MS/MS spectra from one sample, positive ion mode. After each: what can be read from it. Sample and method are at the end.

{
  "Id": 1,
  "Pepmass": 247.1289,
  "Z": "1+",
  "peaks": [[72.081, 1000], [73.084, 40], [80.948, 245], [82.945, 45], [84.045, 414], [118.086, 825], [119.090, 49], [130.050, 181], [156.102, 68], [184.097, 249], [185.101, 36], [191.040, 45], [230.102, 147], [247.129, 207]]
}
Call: [M+H]+ of C10H18N2O5; best candidate, uncertain: gamma-glutamylvaline, CC(C)C(NC(=O)CCC(N)C(=O)O)C(=O)O. Retention time: 27 s.
Peaks: m/z 247.129 C10H19N2O5+ precursor | m/z 230.102 C10H16NO5+ | m/z 184.097 C9H14NO3+ | m/z 156.102 C8H14NO2+ | m/z 130.050 C5H8NO3+ | m/z 118.086 C5H12NO2+ | m/z 84.045 C4H6NO+ | m/z 72.081 C4H10N+
Chance of each structure for C10H18N2O5 [M+H]+: 0.69 gamma-glutamylvaline, CC(C)C(NC(=O)CCC(N)C(=O)O)C(=O)O | 0.04 2-amino-5-[[(1S)-1-carboxybutyl]amino]-5-oxopentanoic acid, CCCC(NC(=O)CCC(N)C(=O)O)C(=O)O | 0.27 not listed

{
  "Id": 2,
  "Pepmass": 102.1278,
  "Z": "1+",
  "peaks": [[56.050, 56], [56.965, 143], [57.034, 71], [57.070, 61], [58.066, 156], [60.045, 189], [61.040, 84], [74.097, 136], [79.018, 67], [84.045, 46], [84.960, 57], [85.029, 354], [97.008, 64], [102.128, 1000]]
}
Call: C6H16N+; most likely C6H15N as [M+H]+. No structure assigned. Retention time: 47 s.

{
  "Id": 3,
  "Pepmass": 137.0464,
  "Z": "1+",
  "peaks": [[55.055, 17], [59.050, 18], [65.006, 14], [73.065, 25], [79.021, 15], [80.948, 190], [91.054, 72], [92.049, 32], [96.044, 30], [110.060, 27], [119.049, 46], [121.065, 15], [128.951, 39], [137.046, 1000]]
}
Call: Composition C5H5N4O+; not identified further. Retention time: 24 s.

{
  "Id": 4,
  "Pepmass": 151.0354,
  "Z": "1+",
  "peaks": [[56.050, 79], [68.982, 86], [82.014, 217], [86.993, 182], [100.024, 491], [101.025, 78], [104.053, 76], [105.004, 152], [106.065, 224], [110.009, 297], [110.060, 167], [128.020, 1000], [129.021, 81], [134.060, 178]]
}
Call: Reads as magnesium adduct ion (MgC5H7N2O2+). Retention time: 44 s.

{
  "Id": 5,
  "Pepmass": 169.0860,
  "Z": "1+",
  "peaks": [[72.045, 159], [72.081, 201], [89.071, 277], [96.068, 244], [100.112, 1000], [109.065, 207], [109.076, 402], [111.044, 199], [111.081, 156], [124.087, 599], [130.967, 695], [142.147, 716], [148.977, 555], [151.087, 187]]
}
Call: C9H13O3+; most likely C9H12O3 as [M+H]+. No structure assigned. Some main peaks are unassigned, so the spectrum may be mixed. Retention time: 42 s.

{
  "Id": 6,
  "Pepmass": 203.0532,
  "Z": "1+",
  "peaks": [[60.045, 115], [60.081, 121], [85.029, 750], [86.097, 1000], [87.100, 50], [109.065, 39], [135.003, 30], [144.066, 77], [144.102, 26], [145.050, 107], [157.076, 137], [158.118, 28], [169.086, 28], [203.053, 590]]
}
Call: Low-mass fragments fit 157.076 C10H9N2+, 85.029 C4H5O2+, 60.045 C2H6NO+. Commonly read as 85.029 (the acylcarnitine marker), though other structures fit. No confident formula. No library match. Retention time: 24 s.

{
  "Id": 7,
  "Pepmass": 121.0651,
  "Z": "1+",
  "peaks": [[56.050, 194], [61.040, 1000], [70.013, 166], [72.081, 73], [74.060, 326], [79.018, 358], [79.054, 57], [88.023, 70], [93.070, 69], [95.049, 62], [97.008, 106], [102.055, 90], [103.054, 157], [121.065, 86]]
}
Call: Composition C8H9O+; not identified further. Some main peaks are unassigned, so the spectrum may be mixed. Retention time: 40 s.

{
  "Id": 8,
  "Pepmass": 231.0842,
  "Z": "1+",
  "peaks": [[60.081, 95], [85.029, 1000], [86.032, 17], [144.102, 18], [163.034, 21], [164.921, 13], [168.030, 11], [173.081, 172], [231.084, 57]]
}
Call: C8H16NaO6+; most likely C8H16O6 as [M+Na]+. No structure assigned. A better scan would help confirm this. Retention time: 36 s.
Peaks: m/z 231.084 C8H16NaO6+ precursor | m/z 173.081 C8H13O4+ | m/z 85.029 C4H5O2+
Chance of each structure for C8H16O6 [M+Na]+: 0.12 Eleutheroside C, CCOC1OC(CO)C(O)C(O)C1O | 0.03 2-(2-hydroxyethoxy)-6-methyloxane-3,4,5-triol, CC1OC(OCCO)C(O)C(O)C1O | 0.85 not listed

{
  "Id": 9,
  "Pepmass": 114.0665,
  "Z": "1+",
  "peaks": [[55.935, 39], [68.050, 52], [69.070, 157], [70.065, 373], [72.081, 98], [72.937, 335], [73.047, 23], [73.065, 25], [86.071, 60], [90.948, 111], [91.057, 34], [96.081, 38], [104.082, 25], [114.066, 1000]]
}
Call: C4H8N3O+; most likely C4H7N3O as [M+H]+. No structure assigned. Retention time: 46 s.

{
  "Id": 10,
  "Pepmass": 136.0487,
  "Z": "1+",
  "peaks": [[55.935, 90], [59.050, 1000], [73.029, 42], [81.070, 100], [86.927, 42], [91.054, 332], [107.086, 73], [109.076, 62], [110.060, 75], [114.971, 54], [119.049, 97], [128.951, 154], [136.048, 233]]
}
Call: Low-mass fragments fit 81.070 C6H9+, 59.050 C3H7O+. No confident formula. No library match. Retention time: 40 s.

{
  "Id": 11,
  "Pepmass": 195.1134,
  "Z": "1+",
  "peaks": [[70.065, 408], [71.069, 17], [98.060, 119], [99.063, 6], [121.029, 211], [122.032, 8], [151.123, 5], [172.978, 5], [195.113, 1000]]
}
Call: Tentatively O=C1C2CCCN2C(=O)C2CCCN12 or a related isomer (C10H14N2O2, [M+H]+). Retention time: 48 s.
Peaks: m/z 195.113 C10H15N2O2+ precursor | m/z 121.029 C7H5O2+ | m/z 98.060 C5H8NO+ | m/z 70.065 C4H8N+
Chance of each structure for C10H14N2O2 [M+H]+: 0.53 O=C1C2CCCN2C(=O)C2CCCN12 | 0.04 C=CCC1NC(=O)C2CCCN2C1=O | 0.43 not listed

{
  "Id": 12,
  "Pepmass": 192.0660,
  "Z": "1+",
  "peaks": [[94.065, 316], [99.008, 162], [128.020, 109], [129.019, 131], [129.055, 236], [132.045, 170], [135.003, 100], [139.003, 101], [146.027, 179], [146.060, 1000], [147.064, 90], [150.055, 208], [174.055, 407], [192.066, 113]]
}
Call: C10H10NO3+; most likely C10H9NO3 as [M+H]+. No structure assigned. Retention time: 33 s.
Peaks: m/z 192.066 C10H10NO3+ precursor | m/z 174.055 C10H8NO2+ | m/z 150.055 C8H8NO2+ | m/z 146.060 C9H8NO+ | m/z 132.045 C8H6NO+ | m/z 99.008 C4H3O3+ | m/z 94.065 C6H8N+

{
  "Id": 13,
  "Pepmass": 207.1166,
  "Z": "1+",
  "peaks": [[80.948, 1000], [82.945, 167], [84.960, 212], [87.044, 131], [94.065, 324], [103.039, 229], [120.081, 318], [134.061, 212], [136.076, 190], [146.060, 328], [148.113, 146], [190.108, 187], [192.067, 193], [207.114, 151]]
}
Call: Low-mass fragments fit 87.044 C4H7O2+. No confident formula. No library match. Retention time: 36 s.

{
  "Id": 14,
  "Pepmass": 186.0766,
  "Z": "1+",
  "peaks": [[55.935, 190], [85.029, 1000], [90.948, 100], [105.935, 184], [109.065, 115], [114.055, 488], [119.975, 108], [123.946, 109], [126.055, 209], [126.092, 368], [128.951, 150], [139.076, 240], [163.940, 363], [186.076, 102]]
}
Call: Tentative composition C8H12NO4+. The call may need more than this one scan. Retention time: 49 s.
Peaks: m/z 186.076 C8H12NO4+ precursor | m/z 126.055 C6H8NO2+ | m/z 114.055 C5H8NO2+ | m/z 109.065 C7H9O+ | m/z 85.029 C4H5O2+

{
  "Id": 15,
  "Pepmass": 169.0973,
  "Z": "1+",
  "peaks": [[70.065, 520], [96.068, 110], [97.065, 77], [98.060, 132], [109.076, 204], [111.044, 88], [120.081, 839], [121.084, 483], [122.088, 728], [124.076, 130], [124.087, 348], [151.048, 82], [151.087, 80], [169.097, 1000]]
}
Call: Composition C8H13N2O2+; not identified further. Retention time: 29 s.

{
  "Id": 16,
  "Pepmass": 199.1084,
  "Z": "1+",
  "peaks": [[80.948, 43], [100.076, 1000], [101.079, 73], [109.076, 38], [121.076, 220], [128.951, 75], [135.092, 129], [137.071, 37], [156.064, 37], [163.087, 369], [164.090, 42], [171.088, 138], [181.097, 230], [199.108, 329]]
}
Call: C9H15N2O3+; most likely C9H14N2O3 as [M+H]+. No structure assigned. Retention time: 29 s.
Peaks: m/z 199.108 C9H15N2O3+ precursor | m/z 181.097 C9H13N2O2+ | m/z 163.087 C9H11N2O+ | m/z 135.092 C8H11N2+ | m/z 121.076 C7H9N2+ | m/z 100.076 C5H10NO+
Chance of each structure for C9H14N2O3 [M+H]+: 0.09 2-Methyl-3-(2',3',4'-trihydroxybutyl)pyrazine, Cc1nccnc1CC(O)C(O)CO | 0.08 4-(6-methylpyrazin-2-yl)butane-1,2,3-triol, Cc1cncc(CC(O)C(O)CO)n1 | 0.83 not listed

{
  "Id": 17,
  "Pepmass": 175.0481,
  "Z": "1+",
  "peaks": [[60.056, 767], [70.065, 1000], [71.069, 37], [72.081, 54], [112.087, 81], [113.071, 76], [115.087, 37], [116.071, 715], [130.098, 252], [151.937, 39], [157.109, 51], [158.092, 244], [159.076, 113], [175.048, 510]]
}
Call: Tentative composition C7H8N2NaO2+. This ion alone may not settle the call. Retention time: 24 s.

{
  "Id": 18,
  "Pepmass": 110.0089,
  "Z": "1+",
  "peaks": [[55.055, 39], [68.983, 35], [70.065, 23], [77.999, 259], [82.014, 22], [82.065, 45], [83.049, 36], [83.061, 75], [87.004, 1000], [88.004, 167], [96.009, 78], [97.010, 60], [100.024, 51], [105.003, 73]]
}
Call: Reads as magnesium adduct ion (MgC3H4NO2+). A better scan would help confirm this. Retention time: 44 s.

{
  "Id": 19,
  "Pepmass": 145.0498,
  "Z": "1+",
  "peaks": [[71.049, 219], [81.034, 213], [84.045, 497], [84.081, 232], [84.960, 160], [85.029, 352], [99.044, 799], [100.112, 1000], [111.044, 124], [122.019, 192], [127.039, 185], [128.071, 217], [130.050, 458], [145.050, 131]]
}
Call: Losses from the precursor: CH2O2 to 99.044, C2H4O2 to 85.029, CH2O2 + H2O to 81.034, C2H2O3 to 71.049. Low-mass fragments fit 127.039 C6H7O3+, 111.044 C6H7O2+, 99.044 C5H7O2+, 85.029 C4H5O2+, 84.045 C4H6NO+, 81.034 C5H5O+, 71.049 C4H7O+. Commonly read as 84.045 (glutamate or glutamine fragment), though other structures fit. No confident formula. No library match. Retention time: 42 s.

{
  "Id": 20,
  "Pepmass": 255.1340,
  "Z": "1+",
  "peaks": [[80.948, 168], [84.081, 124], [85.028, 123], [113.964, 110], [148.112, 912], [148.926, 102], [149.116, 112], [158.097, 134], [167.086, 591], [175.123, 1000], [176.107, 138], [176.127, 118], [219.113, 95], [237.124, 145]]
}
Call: [M+H]+ of C12H18N2O4; best candidate, uncertain: pyrraline, NC(CCCCn1c(C=O)ccc1CO)C(=O)O. Likely class: Carboxylic acids and derivatives. Retention time: 47 s.
Peaks: m/z 237.124 C12H17N2O3+ | m/z 219.113 C12H15N2O2+ | m/z 176.107 C11H14NO+ | m/z 175.123 C11H15N2+ | m/z 158.097 C11H12N+ | m/z 148.112 C10H14N+ | m/z 85.028 C4H5O2+ | m/z 84.081 C5H10N+
Chance of each structure for C12H18N2O4 [M+H]+: 0.63 pyrraline, NC(CCCCn1c(C=O)ccc1CO)C(=O)O | 0.37 not listed

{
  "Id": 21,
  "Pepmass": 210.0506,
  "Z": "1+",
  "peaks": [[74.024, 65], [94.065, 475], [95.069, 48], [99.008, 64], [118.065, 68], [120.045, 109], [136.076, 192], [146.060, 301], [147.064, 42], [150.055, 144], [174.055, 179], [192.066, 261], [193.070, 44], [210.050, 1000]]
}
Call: Low-mass fragments fit 99.008 C4H3O3+, 74.024 C2H4NO2+. No confident formula. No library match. Retention time: 31 s.

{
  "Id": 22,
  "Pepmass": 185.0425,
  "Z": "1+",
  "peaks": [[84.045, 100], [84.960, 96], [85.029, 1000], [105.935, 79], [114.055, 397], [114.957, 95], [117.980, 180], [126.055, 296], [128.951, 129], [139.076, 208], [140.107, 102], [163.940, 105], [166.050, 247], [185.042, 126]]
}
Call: Tentative composition C6H10NaO5+. The call may need more than this one scan. Some main peaks are unassigned, so the spectrum may be mixed. Retention time: 28 s.

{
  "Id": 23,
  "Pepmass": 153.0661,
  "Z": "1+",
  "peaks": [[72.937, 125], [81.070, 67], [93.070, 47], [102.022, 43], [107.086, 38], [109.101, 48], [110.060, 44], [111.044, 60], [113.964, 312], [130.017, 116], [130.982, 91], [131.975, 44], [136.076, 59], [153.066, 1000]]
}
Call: Tentative composition C7H9N2O2+. Retention time: 42 s.

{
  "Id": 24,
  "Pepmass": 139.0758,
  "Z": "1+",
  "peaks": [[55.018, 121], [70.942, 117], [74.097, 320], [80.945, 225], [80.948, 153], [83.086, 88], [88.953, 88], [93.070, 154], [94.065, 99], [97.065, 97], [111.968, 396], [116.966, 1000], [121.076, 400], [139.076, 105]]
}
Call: Composition C8H11O2+; not identified further. A better scan would help confirm this. Some main peaks are unassigned, so the spectrum may be mixed. Retention time: 46 s.

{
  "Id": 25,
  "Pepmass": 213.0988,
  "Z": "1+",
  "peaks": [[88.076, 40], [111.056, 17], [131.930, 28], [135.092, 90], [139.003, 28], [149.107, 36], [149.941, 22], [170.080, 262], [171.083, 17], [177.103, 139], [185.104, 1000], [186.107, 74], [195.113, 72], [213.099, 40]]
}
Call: [M+H]+ of C8H12N4O3; best candidate, uncertain: CN(C=O)c1c(N)n(C)c(=O)n(C)c1=O. Retention time: 39 s.
Peaks: m/z 213.099 C8H13N4O3+ precursor | m/z 185.104 C7H13N4O2+ | m/z 170.080 C6H10N4O2+• | m/z 88.076 C4H10NO+
Chance of each structure for C8H12N4O3 [M+H]+: 0.66 CN(C=O)c1c(N)n(C)c(=O)n(C)c1=O | 0.34 not listed

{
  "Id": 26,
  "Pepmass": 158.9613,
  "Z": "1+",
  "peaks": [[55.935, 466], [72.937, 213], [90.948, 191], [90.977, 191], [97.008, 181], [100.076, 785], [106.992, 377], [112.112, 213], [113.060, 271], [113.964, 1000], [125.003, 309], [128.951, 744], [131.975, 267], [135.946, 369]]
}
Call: Reads as inorganic or metal-containing ion. Retention time: 36 s.

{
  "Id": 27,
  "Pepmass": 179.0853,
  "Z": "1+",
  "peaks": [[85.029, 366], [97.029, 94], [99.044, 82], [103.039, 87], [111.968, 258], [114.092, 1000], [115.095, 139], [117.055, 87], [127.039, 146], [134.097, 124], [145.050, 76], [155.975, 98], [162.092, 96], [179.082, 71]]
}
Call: Low-mass fragments fit 114.092 C6H12NO+. No confident formula. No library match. Retention time: 34 s.

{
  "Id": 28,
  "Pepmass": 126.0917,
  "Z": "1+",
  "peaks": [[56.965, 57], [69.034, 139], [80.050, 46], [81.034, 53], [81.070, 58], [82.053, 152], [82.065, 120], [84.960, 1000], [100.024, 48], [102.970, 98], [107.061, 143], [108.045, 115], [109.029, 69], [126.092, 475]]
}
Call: Composition C7H12NO+; not identified further. Some main peaks are unassigned, so the spectrum may be mixed. Retention time: 33 s.

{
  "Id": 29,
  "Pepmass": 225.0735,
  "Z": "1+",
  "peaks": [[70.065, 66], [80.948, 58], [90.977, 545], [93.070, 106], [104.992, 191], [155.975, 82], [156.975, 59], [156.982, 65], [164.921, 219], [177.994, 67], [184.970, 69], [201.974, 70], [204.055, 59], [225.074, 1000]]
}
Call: Low-mass fragments fit 93.070 C7H9+, 70.065 C4H8N+. No confident formula. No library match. Retention time: 49 s.

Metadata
Organism: Homo sapiens
MS platform: Q Exactive
Study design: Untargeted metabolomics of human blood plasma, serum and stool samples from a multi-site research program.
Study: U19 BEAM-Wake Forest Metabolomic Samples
